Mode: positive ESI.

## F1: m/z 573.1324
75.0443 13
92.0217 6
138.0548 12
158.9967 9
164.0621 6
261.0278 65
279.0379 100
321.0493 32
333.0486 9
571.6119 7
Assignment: Small ions: 138.0548 C7H8NO2+, 75.0443 C3H7O2+. Ranked ion formulas (unconfirmed): C24H26N2NaO13+ 0.39. Elutes at 1.7 min.

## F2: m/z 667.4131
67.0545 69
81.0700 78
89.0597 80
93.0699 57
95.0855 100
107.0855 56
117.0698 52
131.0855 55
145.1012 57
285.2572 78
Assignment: Small ions: 145.1012 C11H13+, 131.0855 C10H11+, 117.0698 C9H9+, 107.0855 C8H11+, 95.0855 C7H11+, 93.0699 C7H9+, 89.0597 C4H9O2+, 81.0700 C6H9+, 67.0545 C5H7+. Commonly read as 89.0597 (polyethylene glycol unit), though other structures fit. Elutes at 7.7 min.

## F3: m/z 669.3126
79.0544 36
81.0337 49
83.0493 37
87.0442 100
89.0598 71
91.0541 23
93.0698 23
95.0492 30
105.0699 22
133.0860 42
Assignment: Small ions: 105.0699 C8H9+, 95.0492 C6H7O+, 93.0698 C7H9+, 91.0541 C7H7+, 89.0598 C4H9O2+, 87.0442 C4H7O2+, 83.0493 C5H7O+, 81.0337 C5H5O+, 79.0544 C6H7+. Commonly read as 91.0541 (benzyl or tropylium), 89.0598 (polyethylene glycol unit), though other structures fit. Ranked ion formulas (unconfirmed): C33H49O14+ 0.39. Elutes at 3.0 min.

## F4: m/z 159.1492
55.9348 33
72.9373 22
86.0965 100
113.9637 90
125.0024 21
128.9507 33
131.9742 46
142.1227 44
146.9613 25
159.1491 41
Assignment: Tentatively C3:0 Cadaverine, CCC(=O)NCCCCCN (C8H18N2O, [M+H]+). Much of the strong signal is not assigned to this ion. Elutes at 2.3 min.

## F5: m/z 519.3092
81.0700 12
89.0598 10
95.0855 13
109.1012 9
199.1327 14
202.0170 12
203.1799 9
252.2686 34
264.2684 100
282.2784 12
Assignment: Best ion formula, uncertain: C25H47N2O7S+. Confidence 0.57. Elutes at 5.8 min.
Annotated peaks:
  81.0700 = C6H9+
  95.0855 = C7H11+
  109.1012 = C8H13+
  199.1327 = C11H19O3+
  202.0170 = C7H8NO4S+
  203.1799 = C15H23+
  252.2686 = C17H34N+
  264.2684 = C18H34N+
  282.2784 = C18H36NO+

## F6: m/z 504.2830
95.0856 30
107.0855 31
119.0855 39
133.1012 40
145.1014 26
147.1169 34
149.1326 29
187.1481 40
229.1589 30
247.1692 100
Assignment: Small ions: 149.1326 C11H17+, 147.1169 C11H15+, 145.1014 C11H13+, 119.0855 C9H11+, 107.0855 C8H11+, 95.0856 C7H11+. Elutes at 5.5 min.

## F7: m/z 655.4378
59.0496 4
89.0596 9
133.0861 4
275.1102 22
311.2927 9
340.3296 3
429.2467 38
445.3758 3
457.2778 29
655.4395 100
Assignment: Small ions: 89.0596 C4H9O2+, 59.0496 C3H7O+. Commonly read as 89.0596 (polyethylene glycol unit), though other structures fit. Elutes at 9.0 min.

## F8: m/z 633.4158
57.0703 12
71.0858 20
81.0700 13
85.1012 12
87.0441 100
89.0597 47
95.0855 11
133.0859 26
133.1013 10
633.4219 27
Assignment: [M+Na]+ of C31H62O11; a weak lead is CCCCCCCCCCCCCOCCOCCOCCOCCOCCOCCOCCOCCOCC(=O)O or something close to it. Likely class: Carboxylic acids and derivatives. This ion alone may not settle the call. Confidence 0.50. Elutes at 7.3 min.
Annotated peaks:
  57.0703 = C4H9+
  71.0858 = C5H11+
  81.0700 = C6H9+
  85.1012 = C6H13+
  87.0441 = C4H7O2+
  89.0597 = C4H9O2+
  95.0855 = C7H11+
  633.4219 = C31H62NaO11+ (precursor)

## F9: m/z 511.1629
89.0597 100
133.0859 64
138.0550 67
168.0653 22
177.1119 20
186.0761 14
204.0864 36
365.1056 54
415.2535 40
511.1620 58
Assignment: Losses from the precursor: C6H10O4 to 365.1056. Small ions: 168.0653 C8H10NO3+, 138.0550 C7H8NO2+, 89.0597 C4H9O2+. Commonly read as 89.0597 (polyethylene glycol unit), though other structures fit. Elutes at 2.3 min.

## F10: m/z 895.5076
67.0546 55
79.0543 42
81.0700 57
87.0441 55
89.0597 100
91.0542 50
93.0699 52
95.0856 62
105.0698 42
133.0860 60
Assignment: Small ions: 105.0698 C8H9+, 95.0856 C7H11+, 93.0699 C7H9+, 91.0542 C7H7+, 89.0597 C4H9O2+, 87.0441 C4H7O2+, 81.0700 C6H9+, 79.0543 C6H7+, 67.0546 C5H7+. Commonly read as 91.0542 (benzyl or tropylium), 89.0597 (polyethylene glycol unit), though other structures fit. Elutes at 8.3 min.

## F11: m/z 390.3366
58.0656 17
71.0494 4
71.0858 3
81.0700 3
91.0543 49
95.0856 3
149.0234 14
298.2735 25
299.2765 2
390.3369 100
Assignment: C25H44NO2+; most likely C25H44NO2 as [M]+. No structure assigned. Likely class: Benzene and substituted derivatives. Confidence 0.89. Elutes at 6.0 min.
Structure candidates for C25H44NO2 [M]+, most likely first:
  C[N+](C)(CCCCCCCCCCCCCCCC(=O)O)Cc1ccccc1 (in silico), p=17%
  COC(=O)CCCCCCCCCCCCCC[N+](C)(C)Cc1ccccc1 (in silico), p=4%
  none of these, p=79%
Annotated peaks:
  58.0656 = C3H8N+
  71.0494 = C4H7O+
  71.0858 = C5H11+
  81.0700 = C6H9+
  91.0543 = C7H7+
  95.0856 = C7H11+
  298.2735 = C18H36NO2+
  390.3369 = C25H44NO2+ (precursor)

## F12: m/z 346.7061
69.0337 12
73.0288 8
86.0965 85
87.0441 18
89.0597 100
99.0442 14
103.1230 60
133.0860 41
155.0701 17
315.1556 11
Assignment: Small ions: 103.1230 C5H15N2+, 99.0442 C5H7O2+, 89.0597 C4H9O2+, 87.0441 C4H7O2+, 86.0965 C5H12N+, 73.0288 C3H5O2+, 69.0337 C4H5O+. Commonly read as 89.0597 (polyethylene glycol unit), 86.0965 (leucine or isoleucine immonium), though other structures fit. Elutes at 3.0 min.

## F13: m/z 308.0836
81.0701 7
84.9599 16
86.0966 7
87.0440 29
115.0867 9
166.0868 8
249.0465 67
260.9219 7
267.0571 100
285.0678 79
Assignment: Small ions: 115.0867 C5H11N2O+, 87.0440 C4H7O2+, 86.0966 C5H12N+, 81.0701 C6H9+. Elutes at 1.8 min.

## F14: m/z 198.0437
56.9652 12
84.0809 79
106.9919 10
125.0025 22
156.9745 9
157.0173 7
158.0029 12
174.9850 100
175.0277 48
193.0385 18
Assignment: Unknown. Elutes at 3.2 min.

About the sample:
Source: Homo sapiens
MS platform: Q Exactive
Study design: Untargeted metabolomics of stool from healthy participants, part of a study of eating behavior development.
Clinical group: healthy
Method: C18 RP-UHPLC, Q Exactive, positive mode
Material: stool
Extract: ethanol-water (9:1)
Project: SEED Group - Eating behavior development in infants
